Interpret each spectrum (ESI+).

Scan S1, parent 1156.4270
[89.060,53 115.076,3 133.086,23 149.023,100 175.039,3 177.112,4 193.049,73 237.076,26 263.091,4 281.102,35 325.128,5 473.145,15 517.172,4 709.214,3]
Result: Likely formula C56H66O25 ([M+NH4]+, ion C56H70NO25+). Likely class: Benzene and substituted derivatives. (p = 0.89). Observed at 378 s.
Peak assignments: 89.060 = C4H9O2+; 133.086 = C6H13O3+; 149.023 = C8H5O3+; 177.112 = C8H17O4+; 193.049 = C10H9O4+; 237.076 = C12H13O5+; 281.102 = C14H17O6+; 325.128 = C16H21O7+
Chance of each structure for C56H66O25 [M+NH4]+: 14% O=C(OCCOCCO)c1ccccc1C(=O)OCCOCCOC(=O)c1ccccc1C(=O)OCCOCCOC(=O)c1ccccc1C(=O)OCCOCCOC(=O)c1ccccc1C(=O)OCCOCCOCCOCCO (in silico); 5% O=C(OCCOCCOCCO)c1ccccc1C(=O)OCCOCCOC(=O)c1ccccc1C(=O)OCCOCCOC(=O)c1ccccc1C(=O)OCCOCCOC(=O)c1ccccc1C(=O)OCCOCCOCCO (in silico); 3% O=C(O)c1ccccc1C(=O)OCCOCCOCCOC(=O)c1ccccc1C(=O)OCCOCCOCCOC(=O)c1ccccc1C(=O)OCCOCCOCCOC(=O)c1ccccc1C(=O)OCCOCCOCCO (in silico); 78% not listed

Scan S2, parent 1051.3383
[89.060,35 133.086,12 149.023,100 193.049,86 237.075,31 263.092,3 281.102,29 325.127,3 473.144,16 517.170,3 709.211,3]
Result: Best ion formula, uncertain: C52H59O23+. (p = 0.61). Observed at 379 s.
Peak assignments: 89.060 = C4H9O2+; 133.086 = C6H13O3+; 149.023 = C8H5O3+; 193.049 = C10H9O4+; 237.075 = C12H13O5+; 281.102 = C14H17O6+
Chance of each structure for C52H58O23 [M+H]+: 16% Cochphthester G, O=C(OCCOCCO)c1ccccc1C(=O)OCCOCCOC(=O)c1ccccc1C(=O)OCCOCCOC(=O)c1ccccc1C(=O)OCCOCCOC(=O)c1ccccc1C(=O)OCCOCCO; 6% O=C(OCCO)c1ccccc1C(=O)OCCOCCOC(=O)c1ccccc1C(=O)OCCOCCOC(=O)c1ccccc1C(=O)OCCOCCOC(=O)c1ccccc1C(=O)OCCOCCOCCO (in silico); 3% O=C(O)c1ccccc1C(=O)OCCOCCOCCOCCOC(=O)c1ccccc1C(=O)OCCOCCOC(=O)c1ccccc1C(=O)OCCOCCOCCOCCOC(=O)c1ccccc1C(=O)O (in silico); 75% not listed

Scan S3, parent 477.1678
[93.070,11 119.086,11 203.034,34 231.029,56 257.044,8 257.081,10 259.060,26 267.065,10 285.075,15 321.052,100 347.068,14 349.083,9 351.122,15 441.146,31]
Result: Neutral losses: 2 H2O to 441.146. Ranked ion formulas (unconfirmed): C31H25O5+ 0.41; C24H30O8P+ 0.40; C26H25N2O7+ 0.11. Observed at 379 s.

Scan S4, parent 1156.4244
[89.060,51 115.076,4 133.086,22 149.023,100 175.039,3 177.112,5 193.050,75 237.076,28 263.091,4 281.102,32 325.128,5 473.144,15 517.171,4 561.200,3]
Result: Likely formula C56H66O25 ([M+NH4]+, ion C56H70NO25+). (p = 0.89). Observed at 380 s.
Peak assignments: 89.060 = C4H9O2+; 133.086 = C6H13O3+; 149.023 = C8H5O3+; 177.112 = C8H17O4+; 193.050 = C10H9O4+; 237.076 = C12H13O5+; 281.102 = C14H17O6+; 325.128 = C16H21O7+
Chance of each structure for C56H66O25 [M+NH4]+: 14% O=C(OCCOCCO)c1ccccc1C(=O)OCCOCCOC(=O)c1ccccc1C(=O)OCCOCCOC(=O)c1ccccc1C(=O)OCCOCCOC(=O)c1ccccc1C(=O)OCCOCCOCCOCCO (in silico); 5% O=C(OCCOCCOCCO)c1ccccc1C(=O)OCCOCCOC(=O)c1ccccc1C(=O)OCCOCCOC(=O)c1ccccc1C(=O)OCCOCCOC(=O)c1ccccc1C(=O)OCCOCCOCCO (in silico); 3% O=C(O)c1ccccc1C(=O)OCCOCCOCCOC(=O)c1ccccc1C(=O)OCCOCCOCCOC(=O)c1ccccc1C(=O)OCCOCCOCCOC(=O)c1ccccc1C(=O)OCCOCCOCCO (in silico); 78% not listed

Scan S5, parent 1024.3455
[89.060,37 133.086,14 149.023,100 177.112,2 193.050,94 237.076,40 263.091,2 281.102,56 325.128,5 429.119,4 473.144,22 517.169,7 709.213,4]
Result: Likely formula C50H54O22 ([M+NH4]+, ion C50H58NO22+). (p = 0.72). Observed at 381 s.
Peak assignments: 89.060 = C4H9O2+; 133.086 = C6H13O3+; 149.023 = C8H5O3+; 193.050 = C10H9O4+; 237.076 = C12H13O5+; 281.102 = C14H17O6+; 325.128 = C16H21O7+
Chance of each structure for C50H54O22 [M+NH4]+: 6% O=C(OCCO)c1ccccc1C(=O)OCCOCCOC(=O)c1ccccc1C(=O)OCCOCCOC(=O)c1ccccc1C(=O)OCCOCCOC(=O)c1ccccc1C(=O)OCCOCCO (in silico); 6% O=C(O)c1ccccc1C(=O)OCCOCCOC(=O)c1ccccc1C(=O)OCCOCCOC(=O)c1ccccc1C(=O)OCCOCCOC(=O)c1ccccc1C(=O)OCCOCCOCCO (in silico); 88% not listed

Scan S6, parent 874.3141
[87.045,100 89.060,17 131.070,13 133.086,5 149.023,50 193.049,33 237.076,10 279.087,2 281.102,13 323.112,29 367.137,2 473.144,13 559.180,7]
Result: Likely formula C42H48O19 ([M+NH4]+, ion C42H52NO19+). (p = 0.80). Observed at 382 s.
Peak assignments: 87.045 = C4H7O2+; 89.060 = C4H9O2+; 131.070 = C6H11O3+; 133.086 = C6H13O3+; 149.023 = C8H5O3+; 193.049 = C10H9O4+; 237.076 = C12H13O5+; 281.102 = C14H17O6+; 323.112 = C16H19O7+; 559.180 = C28H31O12+
Chance of each structure for C42H48O19 [M+NH4]+: 15% CC(=O)OCCOCCOC(=O)c1ccccc1C(=O)OCCOCCOC(=O)c1ccccc1C(=O)OCCOCCOC(=O)c1ccccc1C(=O)OCCOCCO (in silico); 3% CC(=O)OCCOCCOCCOC(=O)c1ccccc1C(=O)OCCOCCOC(=O)c1ccccc1C(=O)OCCOCCOC(=O)c1ccccc1C(=O)OCCO (in silico); 82% not listed

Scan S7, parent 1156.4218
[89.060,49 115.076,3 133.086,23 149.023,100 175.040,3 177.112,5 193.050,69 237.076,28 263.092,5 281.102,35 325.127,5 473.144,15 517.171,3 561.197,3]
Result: Likely formula C56H66O25 ([M+NH4]+, ion C56H70NO25+). (p = 0.89). Observed at 382 s.
Peak assignments: 89.060 = C4H9O2+; 133.086 = C6H13O3+; 149.023 = C8H5O3+; 177.112 = C8H17O4+; 193.050 = C10H9O4+; 237.076 = C12H13O5+; 263.092 = C14H15O5+; 281.102 = C14H17O6+
Chance of each structure for C56H66O25 [M+NH4]+: 14% O=C(OCCOCCO)c1ccccc1C(=O)OCCOCCOC(=O)c1ccccc1C(=O)OCCOCCOC(=O)c1ccccc1C(=O)OCCOCCOC(=O)c1ccccc1C(=O)OCCOCCOCCOCCO (in silico); 5% O=C(OCCOCCOCCO)c1ccccc1C(=O)OCCOCCOC(=O)c1ccccc1C(=O)OCCOCCOC(=O)c1ccccc1C(=O)OCCOCCOC(=O)c1ccccc1C(=O)OCCOCCOCCO (in silico); 3% O=C(O)c1ccccc1C(=O)OCCOCCOCCOC(=O)c1ccccc1C(=O)OCCOCCOCCOC(=O)c1ccccc1C(=O)OCCOCCOCCOC(=O)c1ccccc1C(=O)OCCOCCOCCO (in silico); 78% not listed

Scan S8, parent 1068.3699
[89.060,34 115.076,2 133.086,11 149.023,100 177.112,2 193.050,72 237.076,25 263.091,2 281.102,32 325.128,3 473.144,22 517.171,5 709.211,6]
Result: Likely formula C52H58O23 ([M+NH4]+, ion C52H62NO23+). (p = 0.74). Observed at 383 s.
Peak assignments: 89.060 = C4H9O2+; 133.086 = C6H13O3+; 149.023 = C8H5O3+; 193.050 = C10H9O4+; 237.076 = C12H13O5+; 281.102 = C14H17O6+
Chance of each structure for C52H58O23 [M+NH4]+: 14% Cochphthester G, O=C(OCCOCCO)c1ccccc1C(=O)OCCOCCOC(=O)c1ccccc1C(=O)OCCOCCOC(=O)c1ccccc1C(=O)OCCOCCOC(=O)c1ccccc1C(=O)OCCOCCO; 4% O=C(OCCO)c1ccccc1C(=O)OCCOCCOC(=O)c1ccccc1C(=O)OCCOCCOC(=O)c1ccccc1C(=O)OCCOCCOC(=O)c1ccccc1C(=O)OCCOCCOCCO (in silico); 82% not listed

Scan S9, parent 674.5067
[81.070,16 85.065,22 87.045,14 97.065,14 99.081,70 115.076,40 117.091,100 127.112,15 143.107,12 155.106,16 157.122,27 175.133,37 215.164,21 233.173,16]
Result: Tentatively PPG (11), CC(O)COC(C)COC(C)COC(C)COC(C)COC(C)COC(C)COC(C)COC(C)COC(C)COC(C)CO (C33H68O12, [M+NH4]+). (p = 0.65). Observed at 384 s.
Peak assignments: 81.070 = C6H9+; 85.065 = C5H9O+; 87.045 = C4H7O2+; 97.065 = C6H9O+; 99.081 = C6H11O+; 115.076 = C6H11O2+; 117.091 = C6H13O2+; 127.112 = C8H15O+; 143.107 = C8H15O2+; 155.106 = C9H15O2+; 157.122 = C9H17O2+; 175.133 = C9H19O3+; 215.164 = C12H23O3+; 233.173 = C12H25O4+
Chance of each structure for C33H68O12 [M+NH4]+: 65% PPG (11), CC(O)COC(C)COC(C)COC(C)COC(C)COC(C)COC(C)COC(C)COC(C)COC(C)COC(C)CO; 35% not listed

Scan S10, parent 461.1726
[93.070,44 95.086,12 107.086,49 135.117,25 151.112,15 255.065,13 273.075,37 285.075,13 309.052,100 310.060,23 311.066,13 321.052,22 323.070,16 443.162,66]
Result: Neutral losses: H2O to 443.162. Ranked ion formulas (unconfirmed): C24H30O7P+ 0.68; C26H25N2O6+ 0.14; C25H30ClO6+ 0.10. The first would be C24H29O7P as [M+H]+. Under C24H30O7P+: fragments: 443.162 C24H28O6P+, 323.070 C15H16O6P+, 321.052 C15H14O6P+, 311.066 C14H16O6P+, 309.052 C14H14O6P+, 151.112 C10H15O+, 135.117 C10H15+, 107.086 C8H11+, 95.086 C7H11+, 93.070 C7H9+. Observed at 384 s.

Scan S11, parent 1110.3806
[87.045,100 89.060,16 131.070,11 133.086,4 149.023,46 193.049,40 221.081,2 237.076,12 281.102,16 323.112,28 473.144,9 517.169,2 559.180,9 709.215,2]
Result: Best ion formula, uncertain: C54H64NO24+. (p = 0.70). Observed at 389 s.
Peak assignments: 87.045 = C4H7O2+; 89.060 = C4H9O2+; 131.070 = C6H11O3+; 133.086 = C6H13O3+; 149.023 = C8H5O3+; 193.049 = C10H9O4+; 237.076 = C12H13O5+; 281.102 = C14H17O6+; 323.112 = C16H19O7+
Chance of each structure for C54H60O24 [M+NH4]+: 16% CC(=O)OCCOCCOC(=O)c1ccccc1C(=O)OCCOCCOC(=O)c1ccccc1C(=O)OCCOCCOC(=O)c1ccccc1C(=O)OCCOCCOC(=O)c1ccccc1C(=O)OCCOCCO (in silico); 84% not listed

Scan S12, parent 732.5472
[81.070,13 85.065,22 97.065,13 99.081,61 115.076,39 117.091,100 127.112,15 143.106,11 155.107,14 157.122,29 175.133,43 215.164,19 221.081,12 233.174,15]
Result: Tentatively PPG (12), CC(O)COC(C)COC(C)COC(C)COC(C)COC(C)COC(C)COC(C)COC(C)COC(C)COC(C)COC(C)CO (C36H74O13, [M+NH4]+). (p = 0.53). Observed at 391 s.
Peak assignments: 81.070 = C6H9+; 85.065 = C5H9O+; 97.065 = C6H9O+; 99.081 = C6H11O+; 115.076 = C6H11O2+; 117.091 = C6H13O2+; 127.112 = C8H15O+; 143.106 = C8H15O2+; 155.107 = C9H15O2+; 157.122 = C9H17O2+; 175.133 = C9H19O3+; 215.164 = C12H23O3+; 221.081 = C12H13O4+; 233.174 = C12H25O4+
Chance of each structure for C36H74O13 [M+NH4]+: 53% PPG (12), CC(O)COC(C)COC(C)COC(C)COC(C)COC(C)COC(C)COC(C)COC(C)COC(C)COC(C)COC(C)CO; 47% not listed

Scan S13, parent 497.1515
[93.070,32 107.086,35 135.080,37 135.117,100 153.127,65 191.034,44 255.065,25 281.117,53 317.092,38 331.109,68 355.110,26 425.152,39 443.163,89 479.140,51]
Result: Neutral losses: H2O to 479.140, C6H12O6 to 317.092. Ranked ion formulas (unconfirmed): C23H26N2NaO9+ 0.17. Observed at 391 s.

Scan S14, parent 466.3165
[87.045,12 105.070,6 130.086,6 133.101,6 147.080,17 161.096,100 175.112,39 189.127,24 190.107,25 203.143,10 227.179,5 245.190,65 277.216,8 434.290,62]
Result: Best ion formula, uncertain: C26H44NO6+. This scan alone may not settle the call. (p = 0.65). Observed at 394 s.
Peak assignments: 87.045 = C4H7O2+; 105.070 = C8H9+; 133.101 = C10H13+; 147.080 = C10H11O+; 161.096 = C11H13O+; 175.112 = C12H15O+; 189.127 = C13H17O+; 190.107 = C8H16NO4+; 203.143 = C14H19O+; 227.179 = C17H23+; 245.190 = C17H25O+; 277.216 = C18H29O2+; 434.290 = C25H40NO5+ loss of CH4O

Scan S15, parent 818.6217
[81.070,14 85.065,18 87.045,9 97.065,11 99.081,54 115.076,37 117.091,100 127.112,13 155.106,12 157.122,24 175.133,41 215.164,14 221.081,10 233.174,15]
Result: Best ion formula, uncertain: C41H88NO14+. (p = 0.59). Observed at 394 s.
Peak assignments: 81.070 = C6H9+; 85.065 = C5H9O+; 87.045 = C4H7O2+; 97.065 = C6H9O+; 99.081 = C6H11O+; 115.076 = C6H11O2+; 117.091 = C6H13O2+; 127.112 = C8H15O+; 155.106 = C9H15O2+; 157.122 = C9H17O2+; 175.133 = C9H19O3+; 215.164 = C12H23O3+; 221.081 = C12H13O4+; 233.174 = C12H25O4+

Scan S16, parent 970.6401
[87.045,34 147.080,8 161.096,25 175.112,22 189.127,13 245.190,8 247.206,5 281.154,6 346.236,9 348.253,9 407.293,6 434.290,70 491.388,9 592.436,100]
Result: Low-mass fragments fit 87.045 C4H7O2+. Observed at 398 s.

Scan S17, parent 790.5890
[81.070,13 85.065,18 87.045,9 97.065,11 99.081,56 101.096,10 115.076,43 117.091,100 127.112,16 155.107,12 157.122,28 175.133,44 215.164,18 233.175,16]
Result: Likely formula C39H80O14 ([M+NH4]+, ion C39H84NO14+). (p = 0.82). Observed at 398 s.
Peak assignments: 81.070 = C6H9+; 85.065 = C5H9O+; 87.045 = C4H7O2+; 97.065 = C6H9O+; 99.081 = C6H11O+; 101.096 = C6H13O+; 115.076 = C6H11O2+; 117.091 = C6H13O2+; 127.112 = C8H15O+; 155.107 = C9H15O2+; 157.122 = C9H17O2+; 175.133 = C9H19O3+; 215.164 = C12H23O3+; 233.175 = C12H25O4+
Chance of each structure for C39H80O14 [M+NH4]+: 28% CC(O)COC(C)COC(C)COC(C)COC(C)COC(C)COC(C)COC(C)COC(C)COC(C)COC(C)COC(C)COC(C)CO; 72% not listed

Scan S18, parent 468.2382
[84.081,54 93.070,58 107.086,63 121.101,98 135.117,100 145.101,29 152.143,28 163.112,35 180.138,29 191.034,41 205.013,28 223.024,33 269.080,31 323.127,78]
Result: Best ion formula, uncertain: C27H34NO6+. (p = 0.58). Observed at 400 s.
Peak assignments: 84.081 = C5H10N+; 93.070 = C7H9+; 107.086 = C8H11+; 121.101 = C9H13+; 135.117 = C10H15+; 145.101 = C11H13+; 152.143 = C10H18N+; 163.112 = C11H15O+; 180.138 = C11H18NO+; 191.034 = C10H7O4+; 223.024 = C10H7O6+; 269.080 = C16H13O4+; 323.127 = C20H19O4+

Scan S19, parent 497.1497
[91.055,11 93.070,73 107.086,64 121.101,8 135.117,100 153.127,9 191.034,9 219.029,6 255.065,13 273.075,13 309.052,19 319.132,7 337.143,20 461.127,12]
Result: Neutral losses: 2 H2O to 461.127. Ranked ion formulas (unconfirmed): C24H25N4O6S+ 0.09. Observed at 403 s.

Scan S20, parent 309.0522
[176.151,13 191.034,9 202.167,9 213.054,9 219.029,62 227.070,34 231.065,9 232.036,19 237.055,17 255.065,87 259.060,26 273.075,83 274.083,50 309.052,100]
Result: Tentatively 3-chloro-6,8-dihydroxy-8-alpha-lapachone, CC1(C)OC2=C(CC1Cl)C(=O)c1c(O)cc(O)cc1C2=O or a related isomer (C15H13ClO5, [M+H]+). (p = 0.51). Observed at 403 s.
Peak assignments: 191.034 = C10H7O4+; 213.054 = C13H9O3+ loss of C2H5ClO2; 219.029 = C11H7O5+ loss of C4H7Cl; 227.070 = C14H11O3+ loss of CH3ClO2; 231.065 = C13H11O4+ loss of C2H3ClO; 255.065 = C15H11O4+ loss of H3ClO; 259.060 = C14H11O5+ loss of CH3Cl; 273.075 = C15H13O5+ loss of HCl; 309.052 = C15H14ClO5+ precursor
Chance of each structure for C15H13ClO5 [M+H]+: 19% 3-chloro-6,8-dihydroxy-8-alpha-lapachone, CC1(C)OC2=C(CC1Cl)C(=O)c1c(O)cc(O)cc1C2=O; 3% CC1(Cl)CC2=C(CC1O)C(=O)c1c(O)ccc(O)c1C2=O; 78% not listed

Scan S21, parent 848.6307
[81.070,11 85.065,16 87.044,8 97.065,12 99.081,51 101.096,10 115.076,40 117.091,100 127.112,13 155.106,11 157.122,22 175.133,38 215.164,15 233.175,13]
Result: Tentatively CC(O)COC(C)COC(C)COC(C)COC(C)COC(C)COC(C)COC(C)COC(C)COC(C)COC(C)COC(C)COC(C)COC(C)CO (C42H86O15, [M+NH4]+). Likely class: Organooxygen compounds. (p = 0.54). Observed at 404 s.
Peak assignments: 81.070 = C6H9+; 85.065 = C5H9O+; 87.044 = C4H7O2+; 97.065 = C6H9O+; 99.081 = C6H11O+; 101.096 = C6H13O+; 115.076 = C6H11O2+; 117.091 = C6H13O2+; 127.112 = C8H15O+; 155.106 = C9H15O2+; 157.122 = C9H17O2+; 175.133 = C9H19O3+; 215.164 = C12H23O3+; 233.175 = C12H25O4+
Chance of each structure for C42H86O15 [M+NH4]+: 54% CC(O)COC(C)COC(C)COC(C)COC(C)COC(C)COC(C)COC(C)COC(C)COC(C)COC(C)COC(C)COC(C)COC(C)CO; 8% OCCCOCCCOCCCOCCCOCCCOCCCOCCCOCCCOCCCOCCCOCCCOCCCOCCCOCCCO; 38% not listed

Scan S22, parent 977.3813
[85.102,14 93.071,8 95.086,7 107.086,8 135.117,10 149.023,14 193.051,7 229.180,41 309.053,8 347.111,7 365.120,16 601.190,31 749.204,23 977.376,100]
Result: Best ion formula, uncertain: C49H62NaO19+. This ion alone may not settle the call. (p = 0.73). Observed at 405 s.
Peak assignments: 85.102 = C6H13+; 93.071 = C7H9+; 95.086 = C7H11+; 107.086 = C8H11+; 149.023 = C8H5O3+; 193.051 = C10H9O4+; 229.180 = C13H25O3+; 977.376 = C49H62NaO19+ precursor

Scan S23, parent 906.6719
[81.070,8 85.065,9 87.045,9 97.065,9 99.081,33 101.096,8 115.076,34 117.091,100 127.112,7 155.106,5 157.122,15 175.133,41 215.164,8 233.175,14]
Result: Likely CC(O)COC(C)COC(C)COC(C)COC(C)COC(C)COC(C)COC(C)COC(C)COC(C)COC(C)COC(C)COC(C)COC(C)COC(C)CO (C45H92O16, [M+NH4]+). (p = 0.76). Observed at 405 s.
Peak assignments: 81.070 = C6H9+; 85.065 = C5H9O+; 87.045 = C4H7O2+; 97.065 = C6H9O+; 99.081 = C6H11O+; 101.096 = C6H13O+; 115.076 = C6H11O2+; 117.091 = C6H13O2+; 127.112 = C8H15O+; 155.106 = C9H15O2+; 157.122 = C9H17O2+; 175.133 = C9H19O3+; 215.164 = C12H23O3+; 233.175 = C12H25O4+
Chance of each structure for C45H92O16 [M+NH4]+: 76% CC(O)COC(C)COC(C)COC(C)COC(C)COC(C)COC(C)COC(C)COC(C)COC(C)COC(C)COC(C)COC(C)COC(C)COC(C)CO; 24% not listed

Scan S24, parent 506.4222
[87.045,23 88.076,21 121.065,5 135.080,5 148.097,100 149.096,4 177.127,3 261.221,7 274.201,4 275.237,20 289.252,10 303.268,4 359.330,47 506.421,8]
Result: Ranked ion formulas (unconfirmed): C31H56NO4+ 0.62. Under C31H56NO4+: main product ions: 359.330 C25H43O+, 289.252 C20H33O+, 275.237 C19H31O+, 274.201 C14H28NO4+, 261.221 C18H29O+, 149.096 C10H13O+, 148.097 C6H14NO3+, 135.080 C9H11O+, 121.065 C8H9O+, 88.076 C4H10NO+, 87.045 C4H7O2+. Observed at 406 s.

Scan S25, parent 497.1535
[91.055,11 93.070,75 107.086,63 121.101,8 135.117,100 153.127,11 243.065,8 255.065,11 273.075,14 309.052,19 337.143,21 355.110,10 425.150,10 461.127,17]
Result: Ranked ion formulas (unconfirmed): C29H25N2O4S+ 0.19. Observed at 407 s.

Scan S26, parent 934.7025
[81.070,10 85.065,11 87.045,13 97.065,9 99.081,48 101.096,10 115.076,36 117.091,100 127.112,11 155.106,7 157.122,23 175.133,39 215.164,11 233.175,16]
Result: Best ion formula, uncertain: C47H100NO16+. (p = 0.59). Observed at 408 s.
Peak assignments: 81.070 = C6H9+; 85.065 = C5H9O+; 87.045 = C4H7O2+; 97.065 = C6H9O+; 99.081 = C6H11O+; 101.096 = C6H13O+; 115.076 = C6H11O2+; 117.091 = C6H13O2+; 127.112 = C8H15O+; 155.106 = C9H15O2+; 157.122 = C9H17O2+; 175.133 = C9H19O3+; 215.164 = C12H23O3+; 233.175 = C12H25O4+

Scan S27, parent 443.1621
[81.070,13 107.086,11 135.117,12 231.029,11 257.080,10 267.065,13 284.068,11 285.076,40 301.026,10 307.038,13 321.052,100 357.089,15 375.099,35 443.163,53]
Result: Neutral losses: C5H8 to 375.099. Ranked ion formulas (unconfirmed): C24H28O6P+ 0.39; C23H27N2O5S+ 0.12; C26H23N2O5+ 0.10. Observed at 411 s.

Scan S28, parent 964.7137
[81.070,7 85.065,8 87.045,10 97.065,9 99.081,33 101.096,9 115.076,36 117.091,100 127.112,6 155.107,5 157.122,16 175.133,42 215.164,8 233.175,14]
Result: Likely CC(O)COC(C)COC(C)COC(C)COC(C)COC(C)COC(C)COC(C)COC(C)COC(C)COC(C)COC(C)COC(C)COC(C)COC(C)COC(C)CO (C48H98O17, [M+NH4]+). (p = 0.71). Observed at 411 s.
Peak assignments: 81.070 = C6H9+; 85.065 = C5H9O+; 87.045 = C4H7O2+; 97.065 = C6H9O+; 99.081 = C6H11O+; 101.096 = C6H13O+; 115.076 = C6H11O2+; 117.091 = C6H13O2+; 127.112 = C8H15O+; 155.107 = C9H15O2+; 157.122 = C9H17O2+; 175.133 = C9H19O3+; 215.164 = C12H23O3+; 233.175 = C12H25O4+
Chance of each structure for C48H98O17 [M+NH4]+: 71% CC(O)COC(C)COC(C)COC(C)COC(C)COC(C)COC(C)COC(C)COC(C)COC(C)COC(C)COC(C)COC(C)COC(C)COC(C)COC(C)CO; 9% OCCCOCCCOCCCOCCCOCCCOCCCOCCCOCCCOCCCOCCCOCCCOCCCOCCCOCCCOCCCOCCCO; 20% not listed

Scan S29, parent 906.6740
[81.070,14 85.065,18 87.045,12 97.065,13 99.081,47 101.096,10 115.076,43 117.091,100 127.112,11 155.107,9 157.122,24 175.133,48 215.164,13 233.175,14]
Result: Likely formula C45H92O16 ([M+NH4]+, ion C45H96NO16+). (p = 0.90). Observed at 413 s.
Peak assignments: 81.070 = C6H9+; 85.065 = C5H9O+; 87.045 = C4H7O2+; 97.065 = C6H9O+; 99.081 = C6H11O+; 101.096 = C6H13O+; 115.076 = C6H11O2+; 117.091 = C6H13O2+; 127.112 = C8H15O+; 155.107 = C9H15O2+; 157.122 = C9H17O2+; 175.133 = C9H19O3+; 215.164 = C12H23O3+; 233.175 = C12H25O4+
Chance of each structure for C45H92O16 [M+NH4]+: 47% CC(O)COC(C)COC(C)COC(C)COC(C)COC(C)COC(C)COC(C)COC(C)COC(C)COC(C)COC(C)COC(C)COC(C)COC(C)CO; 3% OCCCOCCCOCCCOCCCOCCCOCCCOCCCOCCCOCCCOCCCOCCCOCCCOCCCOCCCOCCCO (in silico); 50% not listed

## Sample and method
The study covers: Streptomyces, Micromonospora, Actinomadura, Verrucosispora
Mass spectrometer: Q Exactive
Time: 7 days
Material: bacterial culture crude extract
Strain: PTE-009
Extract: ethyl acetate
Medium: medium A1
Method: Q Exactive, C18, positive mode
Dataset: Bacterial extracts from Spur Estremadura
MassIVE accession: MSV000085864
